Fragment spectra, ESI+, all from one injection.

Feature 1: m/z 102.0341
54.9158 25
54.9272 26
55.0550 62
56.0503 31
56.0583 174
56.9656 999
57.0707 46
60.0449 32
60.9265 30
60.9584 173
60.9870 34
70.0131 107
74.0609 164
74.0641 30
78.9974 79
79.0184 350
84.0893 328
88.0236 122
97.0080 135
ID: No annotation. It comes off at 10.8 min.

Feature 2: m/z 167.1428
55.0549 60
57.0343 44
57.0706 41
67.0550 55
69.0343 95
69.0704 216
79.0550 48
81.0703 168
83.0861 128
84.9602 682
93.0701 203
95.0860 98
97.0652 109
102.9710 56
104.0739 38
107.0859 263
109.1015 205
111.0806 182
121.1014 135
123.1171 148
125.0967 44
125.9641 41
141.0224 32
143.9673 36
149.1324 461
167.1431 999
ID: Ion formula C11H19O+; adduct and structure open. Confidence 1.00. It comes off at 10.8 min.
Peak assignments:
55.0549 C4H7+ loss of C7H12O
57.0343 C3H5O+ loss of C8H14
57.0706 C4H9+ loss of C7H10O
67.0550 C5H7+ loss of C6H12O
69.0343 C4H5O+ loss of C7H14
69.0704 C5H9+ loss of C6H10O
79.0550 C6H7+ loss of C5H12O
81.0703 C6H9+ loss of C5H10O
83.0861 C6H11+ loss of C5H8O
93.0701 C7H9+ loss of C4H10O
95.0860 C7H11+ loss of C4H8O
97.0652 C6H9O+ loss of C5H10
107.0859 C8H11+ loss of C3H8O
109.1015 C8H13+ loss of C3H6O
111.0806 C7H11O+ loss of C4H8
121.1014 C9H13+ loss of C2H6O
123.1171 C9H15+ loss of C2H4O
125.0967 C8H13O+ loss of C3H6
149.1324 C11H17+ loss of H2O
167.1431 C11H19O+ precursor

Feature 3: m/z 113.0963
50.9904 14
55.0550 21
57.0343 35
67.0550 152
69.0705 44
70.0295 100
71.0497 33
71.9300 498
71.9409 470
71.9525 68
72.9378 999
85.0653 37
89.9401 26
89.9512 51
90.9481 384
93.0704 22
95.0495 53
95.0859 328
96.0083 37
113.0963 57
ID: Ion formula probably C7H13O+. Some main peaks are unassigned, so the spectrum may be mixed. It comes off at 10.8 min.

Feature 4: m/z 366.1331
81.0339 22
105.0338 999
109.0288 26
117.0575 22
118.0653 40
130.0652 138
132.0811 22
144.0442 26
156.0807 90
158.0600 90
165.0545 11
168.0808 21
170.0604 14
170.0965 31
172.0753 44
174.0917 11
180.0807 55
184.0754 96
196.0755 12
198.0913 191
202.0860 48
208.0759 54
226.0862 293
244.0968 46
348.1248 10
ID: Likely formula C21H19NO5 ([M+H]+, ion C21H20NO5+). Confidence 0.77. It comes off at 10.8 min.
Peak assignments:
105.0338 C7H5O+
118.0653 C8H8N+
130.0652 C9H8N+
156.0807 C11H10N+
158.0600 C10H8NO+
180.0807 C13H10N+ loss of C8H10O5
184.0754 C12H10NO+ loss of C9H10O4
198.0913 C13H12NO+ loss of C8H8O4
202.0860 C12H12NO2+ loss of C9H8O3
208.0759 C14H10NO+ loss of C7H10O4
226.0862 C14H12NO2+ loss of C7H8O3
244.0968 C14H14NO3+ loss of C7H6O2

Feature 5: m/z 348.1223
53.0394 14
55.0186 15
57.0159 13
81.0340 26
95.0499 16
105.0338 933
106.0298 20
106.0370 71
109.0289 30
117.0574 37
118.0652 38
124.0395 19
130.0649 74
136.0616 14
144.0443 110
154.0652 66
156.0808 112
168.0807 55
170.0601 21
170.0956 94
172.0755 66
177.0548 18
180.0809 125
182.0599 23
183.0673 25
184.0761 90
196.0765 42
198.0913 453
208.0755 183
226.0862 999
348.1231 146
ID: Ion formula probably C21H18NO4+. Confidence 0.80. It comes off at 10.9 min.
Peak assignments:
105.0338 C7H5O+
130.0649 C9H8N+
144.0443 C9H6NO+
154.0652 C11H8N+ loss of C10H10O4
156.0808 C11H10N+ loss of C10H8O4
168.0807 C12H10N+ loss of C9H8O4
172.0755 C11H10NO+ loss of C10H8O3
180.0809 C13H10N+ loss of C8H8O4
184.0761 C12H10NO+ loss of C9H8O3
196.0765 C13H10NO+ loss of C8H8O3
198.0913 C13H12NO+ loss of C8H6O3
208.0755 C14H10NO+ loss of C7H8O3
226.0862 C14H12NO2+ loss of C7H6O2
348.1231 C21H18NO4+ precursor

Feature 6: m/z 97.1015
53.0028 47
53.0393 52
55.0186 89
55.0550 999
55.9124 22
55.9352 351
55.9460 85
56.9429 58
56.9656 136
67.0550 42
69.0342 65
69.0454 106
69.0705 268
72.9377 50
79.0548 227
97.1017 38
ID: Neutral losses: C2H4 to 69.0705, C3H6 to 55.0550. Low-mass fragments fit 69.0705 C5H9+. It comes off at 10.9 min.

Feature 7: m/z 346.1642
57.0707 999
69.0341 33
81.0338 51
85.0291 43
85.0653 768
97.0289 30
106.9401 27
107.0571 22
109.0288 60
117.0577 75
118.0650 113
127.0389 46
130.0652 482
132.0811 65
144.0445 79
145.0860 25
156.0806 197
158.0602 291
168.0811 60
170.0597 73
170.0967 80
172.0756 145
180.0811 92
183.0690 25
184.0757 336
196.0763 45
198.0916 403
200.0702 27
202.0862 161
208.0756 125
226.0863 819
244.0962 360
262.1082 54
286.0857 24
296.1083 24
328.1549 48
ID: Low-mass fragments fit 170.0967 C12H12N+, 158.0602 C10H8NO+, 132.0811 C9H10N+, 130.0652 C9H8N+, 118.0650 C8H8N+, 109.0288 C6H5O2+, 85.0653 C5H9O+, 81.0338 C5H5O+. Possible markers: 130.0652 (indole methylene). It comes off at 10.9 min.

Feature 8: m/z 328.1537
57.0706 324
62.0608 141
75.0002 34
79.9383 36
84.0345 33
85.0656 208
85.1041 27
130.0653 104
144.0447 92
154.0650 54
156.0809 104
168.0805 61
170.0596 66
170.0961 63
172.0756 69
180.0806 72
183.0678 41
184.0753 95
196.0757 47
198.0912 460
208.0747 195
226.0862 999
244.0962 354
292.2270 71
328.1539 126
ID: Ion formula probably C19H22NO4+. Confidence 0.73. It comes off at 10.9 min.
Peak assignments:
57.0706 C4H9+
62.0608 C2H8NO+
85.0656 C5H9O+
130.0653 C9H8N+ loss of C10H14O4
144.0447 C9H6NO+ loss of C10H16O3
154.0650 C11H8N+ loss of C8H14O4
156.0809 C11H10N+ loss of C8H12O4
168.0805 C12H10N+ loss of C7H12O4
170.0961 C12H12N+ loss of C7H10O4
172.0756 C11H10NO+ loss of C8H12O3
180.0806 C13H10N+ loss of C6H12O4
196.0757 C13H10NO+ loss of C6H12O3
198.0912 C13H12NO+ loss of C6H10O3
208.0747 C11H12O4+•
226.0862 C14H12NO2+ loss of C5H10O2
328.1539 C19H22NO4+ precursor

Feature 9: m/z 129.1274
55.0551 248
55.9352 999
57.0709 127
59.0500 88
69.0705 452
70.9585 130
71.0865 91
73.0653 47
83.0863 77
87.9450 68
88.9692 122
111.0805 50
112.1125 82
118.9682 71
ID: Likely formula C8H16O ([M+H]+, ion C8H17O+). It comes off at 10.9 min.

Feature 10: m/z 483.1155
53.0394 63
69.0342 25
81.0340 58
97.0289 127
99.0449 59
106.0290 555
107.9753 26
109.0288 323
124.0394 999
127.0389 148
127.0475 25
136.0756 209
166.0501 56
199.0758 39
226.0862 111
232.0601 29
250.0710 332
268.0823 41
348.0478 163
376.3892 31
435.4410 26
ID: Low-mass fragments fit 127.0389 C6H7O3+, 124.0394 C6H6NO2+, 109.0288 C6H5O2+, 99.0449 C5H7O2+, 97.0289 C5H5O2+, 81.0340 C5H5O+. It comes off at 11.0 min.

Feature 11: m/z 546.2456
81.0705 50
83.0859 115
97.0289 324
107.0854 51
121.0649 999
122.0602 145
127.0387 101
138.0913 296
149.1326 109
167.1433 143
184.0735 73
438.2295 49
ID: Tentatively CCCCCCCCC=CC(=O)OC1C(Oc2ccc(CCN)cc2)OC(CO)C(O)C1OP(=O)(O)O or a related isomer (C25H40NO10P, [M+H]+). Confidence 0.52. It comes off at 11.0 min.
Peak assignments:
81.0705 C6H9+
83.0859 C6H11+
97.0289 C5H5O2+
107.0854 C8H11+
121.0649 C8H9O+
122.0602 C7H8NO+
127.0387 C6H7O3+
138.0913 C8H12NO+
149.1326 C11H17+
167.1433 C11H19O+
184.0735 C5H15NO4P+
Candidates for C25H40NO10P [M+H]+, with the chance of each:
CCCCCCCCC=CC(=O)OC1C(Oc2ccc(CCN)cc2)OC(CO)C(O)C1OP(=O)(O)O, p=0.36
other, p=0.64

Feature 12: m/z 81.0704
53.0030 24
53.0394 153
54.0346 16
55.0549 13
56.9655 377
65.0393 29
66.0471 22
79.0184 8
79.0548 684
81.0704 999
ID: Neutral losses: C2H4 to 53.0394. Low-mass fragments fit 79.0548 C6H7+. It comes off at 11.0 min.

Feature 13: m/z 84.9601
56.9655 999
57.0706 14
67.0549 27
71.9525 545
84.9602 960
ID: Reads as inorganic or metal-containing ion. Confidence 0.80. It comes off at 11.0 min.

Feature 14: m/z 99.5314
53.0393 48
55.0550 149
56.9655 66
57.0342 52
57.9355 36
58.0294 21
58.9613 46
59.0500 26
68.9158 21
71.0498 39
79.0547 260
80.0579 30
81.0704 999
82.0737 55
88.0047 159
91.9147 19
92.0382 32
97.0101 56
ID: No annotation. It comes off at 11.0 min.

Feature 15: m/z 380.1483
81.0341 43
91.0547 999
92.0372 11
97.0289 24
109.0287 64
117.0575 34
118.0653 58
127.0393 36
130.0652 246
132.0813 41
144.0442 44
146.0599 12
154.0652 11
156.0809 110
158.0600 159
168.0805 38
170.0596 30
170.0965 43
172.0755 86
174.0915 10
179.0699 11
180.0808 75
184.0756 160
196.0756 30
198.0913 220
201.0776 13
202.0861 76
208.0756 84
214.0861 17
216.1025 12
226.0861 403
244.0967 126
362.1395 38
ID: Ion formula probably C22H22NO5+. Confidence 0.53. It comes off at 11.1 min.
Peak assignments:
81.0341 C5H5O+
91.0547 C7H7+
109.0287 C6H5O2+
118.0653 C8H8N+
130.0652 C9H8N+
132.0813 C9H10N+
144.0442 C9H6NO+
156.0809 C11H10N+
158.0600 C10H8NO+
170.0965 C12H12N+
172.0755 C11H10NO+
180.0808 C13H10N+
184.0756 C12H10NO+ loss of C10H12O4
198.0913 C13H12NO+ loss of C9H10O4
202.0861 C12H12NO2+ loss of C10H10O3
208.0756 C14H10NO+ loss of C8H12O4
226.0861 C14H12NO2+ loss of C8H10O3
244.0967 C14H14NO3+ loss of C8H8O2

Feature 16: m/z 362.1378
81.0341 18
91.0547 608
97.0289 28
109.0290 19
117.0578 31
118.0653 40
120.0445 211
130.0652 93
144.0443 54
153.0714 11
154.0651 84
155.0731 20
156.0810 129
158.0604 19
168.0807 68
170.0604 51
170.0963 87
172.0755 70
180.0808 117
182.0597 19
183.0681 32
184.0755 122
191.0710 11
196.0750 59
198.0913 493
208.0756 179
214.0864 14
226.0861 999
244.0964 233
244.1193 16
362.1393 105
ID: Ion formula probably C22H20NO4+. Confidence 0.84. It comes off at 11.1 min.
Peak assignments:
91.0547 C7H7+
118.0653 C8H8N+
120.0445 C7H6NO+
130.0652 C9H8N+
144.0443 C9H6NO+
154.0651 C11H8N+
156.0810 C11H10N+
168.0807 C12H10N+ loss of C10H10O4
170.0604 C11H8NO+ loss of C11H12O3
170.0963 C12H12N+ loss of C10H8O4
172.0755 C11H10NO+ loss of C11H10O3
180.0808 C13H10N+ loss of C9H10O4
184.0755 C12H10NO+ loss of C10H10O3
198.0913 C13H12NO+ loss of C9H8O3
208.0756 C14H10NO+ loss of C8H10O3
226.0861 C14H12NO2+ loss of C8H8O2
362.1393 C22H20NO4+ precursor
Candidates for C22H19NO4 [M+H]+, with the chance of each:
CC(=O)Oc1ccc(C(c2ccc(OC(C)=O)cc2)c2ccccn2)cc1, p=0.11
other, p=0.89

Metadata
Organism or sample type: Caenorhabditis elegans
MS platform: Q Exactive HF
Genotype: wild type (N2)
Method: MS2 acquisition: top5
Material: worm body (endo-metabolome)
Data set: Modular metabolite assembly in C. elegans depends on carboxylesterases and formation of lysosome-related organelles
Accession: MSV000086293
